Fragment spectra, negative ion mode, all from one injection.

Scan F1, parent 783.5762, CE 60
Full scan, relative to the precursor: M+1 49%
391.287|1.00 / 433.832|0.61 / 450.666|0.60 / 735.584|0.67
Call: Composition C48H79O8-; not identified further. This scan alone may not settle the call. tR 7.4 min.

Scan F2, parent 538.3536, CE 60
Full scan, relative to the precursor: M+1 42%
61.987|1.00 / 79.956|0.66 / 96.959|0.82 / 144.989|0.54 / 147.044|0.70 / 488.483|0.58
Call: Tentative composition C33H48NO5-. This scan alone may not settle the call. Much of the strong signal is not assigned to this ion. tR 7.5 min.

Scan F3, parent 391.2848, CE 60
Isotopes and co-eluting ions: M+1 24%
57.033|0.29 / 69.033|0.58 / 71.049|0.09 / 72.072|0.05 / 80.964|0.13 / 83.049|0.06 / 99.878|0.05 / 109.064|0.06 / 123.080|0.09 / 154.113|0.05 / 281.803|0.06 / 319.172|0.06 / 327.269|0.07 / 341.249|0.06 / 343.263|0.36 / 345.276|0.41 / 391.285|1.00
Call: Tentative composition C24H39O4-. This scan alone may not settle the call. tR 7.1 min.

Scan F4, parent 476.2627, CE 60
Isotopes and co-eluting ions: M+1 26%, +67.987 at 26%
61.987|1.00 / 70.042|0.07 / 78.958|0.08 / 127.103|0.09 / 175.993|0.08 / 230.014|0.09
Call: Tentative composition C24H39NNaO7-. Another ion of the same compound would help confirm this. tR 7.4 min.

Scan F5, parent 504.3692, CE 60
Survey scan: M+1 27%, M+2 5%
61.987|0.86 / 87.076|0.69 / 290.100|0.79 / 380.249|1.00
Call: Tentative composition C30H50NO5-. This scan alone may not settle the call. Much of the strong signal is not assigned to this ion. tR 7.6 min.

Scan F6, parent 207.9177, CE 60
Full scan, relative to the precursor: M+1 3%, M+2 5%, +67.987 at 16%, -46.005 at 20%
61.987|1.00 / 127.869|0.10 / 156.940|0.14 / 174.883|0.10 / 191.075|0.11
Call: Reads as inorganic or metal-containing ion. tR 7.6 min.

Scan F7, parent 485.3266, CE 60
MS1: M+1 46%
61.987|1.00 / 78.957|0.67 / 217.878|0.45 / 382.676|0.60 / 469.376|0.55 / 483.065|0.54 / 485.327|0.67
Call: Tentative composition C30H45O5-. This scan alone may not settle the call. Much of the strong signal is not assigned to this ion. tR 7.3 min.

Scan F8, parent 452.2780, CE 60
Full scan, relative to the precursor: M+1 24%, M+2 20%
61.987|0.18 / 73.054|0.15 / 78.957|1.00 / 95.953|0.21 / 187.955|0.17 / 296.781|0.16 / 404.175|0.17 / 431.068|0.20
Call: Tentative composition C21H43NO7P-. This scan alone may not settle the call. Much of the strong signal is not assigned to this ion. tR 7.4 min.

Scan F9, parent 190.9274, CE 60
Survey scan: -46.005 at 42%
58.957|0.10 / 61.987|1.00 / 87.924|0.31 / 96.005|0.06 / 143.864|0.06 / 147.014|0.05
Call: Reads as inorganic or metal-containing ion. tR 7.4 min.

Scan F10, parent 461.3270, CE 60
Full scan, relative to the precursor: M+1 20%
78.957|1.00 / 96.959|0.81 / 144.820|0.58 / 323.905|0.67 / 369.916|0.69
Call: Tentative composition C28H45O5-. Much of the strong signal is not assigned to this ion. tR 7.6 min.

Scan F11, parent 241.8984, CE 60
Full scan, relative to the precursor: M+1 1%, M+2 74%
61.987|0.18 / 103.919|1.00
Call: Reads as inorganic or metal-containing ion. tR 7.5 min.

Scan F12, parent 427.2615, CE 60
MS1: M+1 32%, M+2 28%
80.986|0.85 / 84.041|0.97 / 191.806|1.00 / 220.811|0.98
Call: Composition C24H40ClO4-; not identified further. Another ion of the same compound would help confirm this. Much of the strong signal is not assigned to this ion. tR 7.5 min.

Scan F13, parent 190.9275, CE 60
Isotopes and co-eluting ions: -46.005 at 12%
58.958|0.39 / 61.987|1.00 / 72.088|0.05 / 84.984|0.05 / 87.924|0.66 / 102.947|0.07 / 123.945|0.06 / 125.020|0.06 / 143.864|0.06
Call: Reads as inorganic or metal-containing ion. tR 7.0 min.

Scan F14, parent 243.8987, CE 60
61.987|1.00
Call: Reads as inorganic or metal-containing ion. This scan alone may not settle the call. tR 7.6 min.

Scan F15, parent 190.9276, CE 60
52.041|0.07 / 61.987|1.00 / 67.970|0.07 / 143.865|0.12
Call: Reads as inorganic or metal-containing ion. This scan alone may not settle the call. tR 7.2 min.

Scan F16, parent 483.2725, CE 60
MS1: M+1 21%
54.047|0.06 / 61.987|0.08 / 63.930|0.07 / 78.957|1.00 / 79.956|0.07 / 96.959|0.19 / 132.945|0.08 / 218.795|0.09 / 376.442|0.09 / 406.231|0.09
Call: Tentative composition C22H44O9P-. Much of the strong signal is not assigned to this ion. tR 7.0 min.

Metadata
Organism: Rattus norvegicus
Mass spectrometer: Thermo Q Exactive Orbitrap
Preparation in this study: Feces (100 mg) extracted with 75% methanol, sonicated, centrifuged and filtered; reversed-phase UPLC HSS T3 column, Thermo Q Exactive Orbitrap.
Dose: 0.315 g/kg body weight
Health: CCl4-induced liver fibrosis
Time: 2 weeks
Treatment: Rhododendron molle extract
Material: feces
Study: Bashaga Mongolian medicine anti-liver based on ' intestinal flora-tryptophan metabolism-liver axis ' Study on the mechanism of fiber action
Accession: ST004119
